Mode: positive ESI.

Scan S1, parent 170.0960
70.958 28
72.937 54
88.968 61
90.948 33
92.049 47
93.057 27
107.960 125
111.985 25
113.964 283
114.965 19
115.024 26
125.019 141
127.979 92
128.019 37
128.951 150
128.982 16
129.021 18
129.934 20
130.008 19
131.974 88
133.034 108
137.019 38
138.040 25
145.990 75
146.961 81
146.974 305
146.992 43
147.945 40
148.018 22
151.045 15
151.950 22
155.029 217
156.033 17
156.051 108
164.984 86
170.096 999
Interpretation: Best ion formula, uncertain: C12H12N+. A better scan would help confirm this. Much of the strong signal is not assigned to this ion. Elutes at 0.7 min.

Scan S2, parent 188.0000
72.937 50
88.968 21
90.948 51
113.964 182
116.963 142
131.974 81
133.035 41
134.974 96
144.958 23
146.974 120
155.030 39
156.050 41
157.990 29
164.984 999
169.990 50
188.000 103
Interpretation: Reads as inorganic or metal-containing ion. Elutes at 0.8 min.

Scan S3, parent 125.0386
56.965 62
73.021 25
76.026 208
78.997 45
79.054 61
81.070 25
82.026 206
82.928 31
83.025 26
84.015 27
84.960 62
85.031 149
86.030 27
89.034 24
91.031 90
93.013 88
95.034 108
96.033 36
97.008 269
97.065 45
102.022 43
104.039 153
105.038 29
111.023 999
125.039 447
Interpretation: Reads as metal adduct ion. Elutes at 0.8 min.

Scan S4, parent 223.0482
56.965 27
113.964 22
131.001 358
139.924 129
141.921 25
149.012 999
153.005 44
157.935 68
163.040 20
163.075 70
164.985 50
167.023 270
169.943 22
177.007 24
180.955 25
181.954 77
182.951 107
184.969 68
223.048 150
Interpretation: Reads as metal adduct ion. Elutes at 0.8 min.

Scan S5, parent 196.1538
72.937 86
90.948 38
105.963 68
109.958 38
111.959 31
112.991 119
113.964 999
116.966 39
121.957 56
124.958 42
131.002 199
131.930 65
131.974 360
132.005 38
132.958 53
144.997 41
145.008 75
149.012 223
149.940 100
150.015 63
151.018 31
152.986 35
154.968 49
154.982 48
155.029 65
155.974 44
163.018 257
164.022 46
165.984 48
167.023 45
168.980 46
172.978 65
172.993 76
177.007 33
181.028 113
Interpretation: Best ion formula, uncertain: C8H22NO4+. The call may need more than this one scan. Much of the strong signal is not assigned to this ion. Elutes at 0.8 min.

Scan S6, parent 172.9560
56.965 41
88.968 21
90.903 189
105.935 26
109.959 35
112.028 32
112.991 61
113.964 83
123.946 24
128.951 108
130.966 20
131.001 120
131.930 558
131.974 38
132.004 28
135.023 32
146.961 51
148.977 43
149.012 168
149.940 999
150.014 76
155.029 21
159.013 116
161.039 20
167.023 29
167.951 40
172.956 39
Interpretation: Reads as inorganic or metal-containing ion. Elutes at 0.8 min.

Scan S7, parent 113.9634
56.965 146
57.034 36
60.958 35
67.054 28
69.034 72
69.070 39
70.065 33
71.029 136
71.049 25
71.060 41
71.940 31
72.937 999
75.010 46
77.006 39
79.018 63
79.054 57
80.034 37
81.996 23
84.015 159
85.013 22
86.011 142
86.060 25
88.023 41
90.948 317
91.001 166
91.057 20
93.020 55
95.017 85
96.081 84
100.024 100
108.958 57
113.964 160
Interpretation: Reads as iron adduct ion (FeC2H4NO+). Elutes at 0.8 min.

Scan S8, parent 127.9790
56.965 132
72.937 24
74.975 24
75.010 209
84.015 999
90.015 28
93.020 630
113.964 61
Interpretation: Reads as iron adduct ion (FeC3H6NO+). A better scan would help confirm this. Elutes at 0.8 min.

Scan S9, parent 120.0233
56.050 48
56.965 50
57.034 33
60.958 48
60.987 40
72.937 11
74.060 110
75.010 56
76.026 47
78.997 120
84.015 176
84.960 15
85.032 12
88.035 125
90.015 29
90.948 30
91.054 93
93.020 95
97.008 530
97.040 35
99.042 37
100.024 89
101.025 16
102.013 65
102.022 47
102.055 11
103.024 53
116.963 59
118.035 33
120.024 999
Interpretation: Mass differences fit H2O to 102.013. Small ions: 57.034 C3H5O+, 56.050 C3H6N+. No formula scored well. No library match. Elutes at 0.8 min.

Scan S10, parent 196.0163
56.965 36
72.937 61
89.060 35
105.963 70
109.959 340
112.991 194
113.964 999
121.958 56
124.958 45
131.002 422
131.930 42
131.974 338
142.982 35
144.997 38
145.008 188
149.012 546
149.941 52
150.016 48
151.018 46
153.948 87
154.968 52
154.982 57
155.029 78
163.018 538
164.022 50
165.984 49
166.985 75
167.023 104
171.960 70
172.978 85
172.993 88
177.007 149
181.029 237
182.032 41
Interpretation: Reads as inorganic or metal-containing ion. Elutes at 0.8 min.

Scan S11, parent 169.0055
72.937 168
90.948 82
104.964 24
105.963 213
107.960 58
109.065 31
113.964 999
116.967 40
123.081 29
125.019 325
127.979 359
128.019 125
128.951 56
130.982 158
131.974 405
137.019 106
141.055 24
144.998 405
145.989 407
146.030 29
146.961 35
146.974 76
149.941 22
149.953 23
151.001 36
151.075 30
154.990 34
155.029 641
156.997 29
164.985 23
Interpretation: Reads as iron adduct ion (FeC5H9N2O+). Elutes at 0.8 min.

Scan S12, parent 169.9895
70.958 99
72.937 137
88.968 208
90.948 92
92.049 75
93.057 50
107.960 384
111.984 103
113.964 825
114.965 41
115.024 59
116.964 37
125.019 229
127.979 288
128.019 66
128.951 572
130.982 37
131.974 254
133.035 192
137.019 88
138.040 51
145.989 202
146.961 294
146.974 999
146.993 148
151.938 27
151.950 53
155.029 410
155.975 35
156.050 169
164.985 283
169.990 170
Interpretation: Reads as inorganic or metal-containing ion. Elutes at 0.8 min.

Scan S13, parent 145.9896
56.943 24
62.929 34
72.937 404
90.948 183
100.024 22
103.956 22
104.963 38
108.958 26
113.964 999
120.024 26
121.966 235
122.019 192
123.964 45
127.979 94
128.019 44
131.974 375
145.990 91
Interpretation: Reads as inorganic or metal-containing ion. Elutes at 0.8 min.

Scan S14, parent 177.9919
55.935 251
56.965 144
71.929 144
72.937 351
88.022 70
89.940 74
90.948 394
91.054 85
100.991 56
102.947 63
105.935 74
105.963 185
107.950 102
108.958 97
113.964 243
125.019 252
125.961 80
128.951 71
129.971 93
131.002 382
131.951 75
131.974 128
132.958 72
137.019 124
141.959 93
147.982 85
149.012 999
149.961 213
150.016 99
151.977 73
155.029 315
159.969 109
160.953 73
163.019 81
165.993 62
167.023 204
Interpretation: Reads as inorganic or metal-containing ion. Elutes at 0.8 min.

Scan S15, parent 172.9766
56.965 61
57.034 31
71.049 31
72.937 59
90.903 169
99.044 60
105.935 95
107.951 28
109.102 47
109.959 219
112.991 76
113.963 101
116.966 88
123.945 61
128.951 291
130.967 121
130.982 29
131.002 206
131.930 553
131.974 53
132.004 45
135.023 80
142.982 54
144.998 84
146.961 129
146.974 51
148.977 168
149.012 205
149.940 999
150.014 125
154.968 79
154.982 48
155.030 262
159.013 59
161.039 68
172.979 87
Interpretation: Reads as inorganic or metal-containing ion. Elutes at 0.9 min.

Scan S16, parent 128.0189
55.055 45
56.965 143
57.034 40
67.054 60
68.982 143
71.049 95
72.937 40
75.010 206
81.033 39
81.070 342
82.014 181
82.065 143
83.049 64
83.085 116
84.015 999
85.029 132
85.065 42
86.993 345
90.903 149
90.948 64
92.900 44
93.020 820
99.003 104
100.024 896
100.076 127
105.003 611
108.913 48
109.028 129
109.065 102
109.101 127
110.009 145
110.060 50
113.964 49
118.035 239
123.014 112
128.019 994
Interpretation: Mass differences fit H2O to 110.009, CO to 100.024, CH2O2 to 82.014. No formula scored well. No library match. Elutes at 0.9 min.

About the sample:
Instrument: Q Exactive
Run type: blank
Method: LC-MS/MS, Q Exactive, DDA
Dataset: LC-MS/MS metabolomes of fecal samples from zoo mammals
